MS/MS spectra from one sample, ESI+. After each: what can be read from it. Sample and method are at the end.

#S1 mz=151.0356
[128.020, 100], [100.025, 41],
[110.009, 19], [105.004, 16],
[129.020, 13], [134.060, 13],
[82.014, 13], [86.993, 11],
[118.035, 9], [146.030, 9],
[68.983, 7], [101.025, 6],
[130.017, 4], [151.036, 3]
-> Probably not a sample metabolite as such: magnesium adduct ion, MgC5H7N2O2+. Retention time: 1.8 min.

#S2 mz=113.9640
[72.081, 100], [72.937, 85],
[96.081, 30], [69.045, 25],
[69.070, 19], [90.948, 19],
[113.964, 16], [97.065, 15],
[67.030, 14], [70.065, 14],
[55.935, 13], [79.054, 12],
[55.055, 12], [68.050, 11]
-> Probably not a sample metabolite as such: iron adduct ion, FeC2H4NO+. A better scan would help confirm this. Retention time: 1.6 min.

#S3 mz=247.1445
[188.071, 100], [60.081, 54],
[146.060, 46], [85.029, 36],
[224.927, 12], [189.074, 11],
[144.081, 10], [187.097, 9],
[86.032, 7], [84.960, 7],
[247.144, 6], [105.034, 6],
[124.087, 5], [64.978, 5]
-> [M]+ of C14H19N2O2, probably Hypaphorine, C[N+](C)(C)C(Cc1c[nH]c2ccccc12)C(=O)O. Likely class: Carboxylic acids and derivatives. Retention time: 1.8 min.
Peak formulas, by exact mass: 247.144 C14H19N2O2+ (precursor) | 188.071 C11H10NO2+ from *C(Cc1c[nH]c2ccccc12)C(=O)O | 146.060 C9H8NO+ loss of C5H11NO | 144.081 C10H10N+ loss of C4H9NO2 | 105.034 C7H5O+ loss of C7H14N2O | 85.029 C4H5O2+ loss of C10H14N2 | 60.081 C3H10N+ protonated trimethylamine
Structure candidates for C14H19N2O2 [M]+, most likely first: Hypaphorine, C[N+](C)(C)C(Cc1c[nH]c2ccccc12)C(=O)O, p=0.87 | other, p=0.13

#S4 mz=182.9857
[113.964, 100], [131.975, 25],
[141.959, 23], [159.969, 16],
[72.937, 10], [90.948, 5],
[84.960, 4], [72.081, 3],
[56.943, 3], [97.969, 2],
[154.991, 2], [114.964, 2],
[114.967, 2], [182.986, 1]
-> Likely inorganic or metal-containing ion. Retention time: 1.7 min.

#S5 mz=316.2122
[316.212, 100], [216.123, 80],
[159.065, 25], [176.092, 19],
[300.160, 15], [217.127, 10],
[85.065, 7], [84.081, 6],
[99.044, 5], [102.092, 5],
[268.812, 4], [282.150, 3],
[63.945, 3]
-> Tentatively COC(=O)CCC(=O)OCCN1C(C)(C)CC(O)CC1(C)C (C16H29NO5, [M+H]+). Retention time: 1.7 min.
Peak formulas, by exact mass: 316.212 C16H30NO5+ (precursor) | 216.123 C10H18NO4+ loss of C6H12O | 176.092 C7H14NO4+ loss of C9H16O | 159.065 C7H11O4+ loss of C9H19NO | 102.092 C5H12NO+ | 99.044 C5H7O2+ | 85.065 C5H9O+ | 84.081 C5H10N+
Structure candidates for C16H29NO5 [M+H]+, most likely first: COC(=O)CCC(=O)OCCN1C(C)(C)CC(O)CC1(C)C, p=0.63 | C=C(CC(=O)OC)OOCCN1C(C)(C)CC(O)CC1(C)C, p=0.06 | COC(=O)CCC(=O)OCCN1C(C)(C)CCC(O)C1(C)C, p=0.03 | other, p=0.28

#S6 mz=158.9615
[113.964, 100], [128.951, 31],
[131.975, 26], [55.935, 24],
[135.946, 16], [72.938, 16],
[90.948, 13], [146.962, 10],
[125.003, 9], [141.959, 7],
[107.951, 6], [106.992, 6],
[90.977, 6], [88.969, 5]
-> Likely inorganic or metal-containing ion. Retention time: 1.8 min.

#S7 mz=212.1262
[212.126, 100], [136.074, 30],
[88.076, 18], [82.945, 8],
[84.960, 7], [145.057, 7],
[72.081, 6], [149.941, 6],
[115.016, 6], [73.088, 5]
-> Best ion formula, uncertain: C9H19NNaO3+. Retention time: 1.6 min.
Peak formulas, by exact mass: 212.126 C9H19NNaO3+ (precursor) | 136.074 C6H11NNaO+ loss of C3H8O2 | 88.076 C4H10NO+ loss of C5H9NaO2 | 72.081 C4H10N+ loss of C5H9NaO3

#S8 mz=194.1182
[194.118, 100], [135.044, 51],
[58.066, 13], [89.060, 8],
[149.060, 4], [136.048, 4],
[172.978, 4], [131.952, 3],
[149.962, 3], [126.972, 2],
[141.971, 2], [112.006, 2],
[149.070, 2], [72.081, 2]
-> Best ion formula, uncertain: C11H16NO2+. Retention time: 1.8 min.
Peak formulas, by exact mass: 194.118 C11H16NO2+ (precursor) | 149.060 C9H9O2+ loss of C2H7N | 135.044 C8H7O2+ loss of C3H9N | 58.066 C3H8N+ loss of C8H8O2
Structure candidates for C11H16NO2 [M]+, most likely first: (3-carboxyphenyl)methyl-trimethylazanium, C[N+](C)(C)Cc1cccc(C(=O)O)c1, p=0.40 | (4-carboxyphenyl)methyl-trimethylazanium, C[N+](C)(C)Cc1ccc(C(=O)O)cc1, p=0.05 | other, p=0.55

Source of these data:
Species: Homo sapiens
Acquired on: Q Exactive
Study design: Untargeted LC-MS metabolomics of human serum samples from a large collection. The runs include serum samples, blanks and pooled QC mixes across several plates, with no defined comparison groups.
Material: serum
Data set: U19 T1000 Serum Untargeted Metabolomics
Keywords: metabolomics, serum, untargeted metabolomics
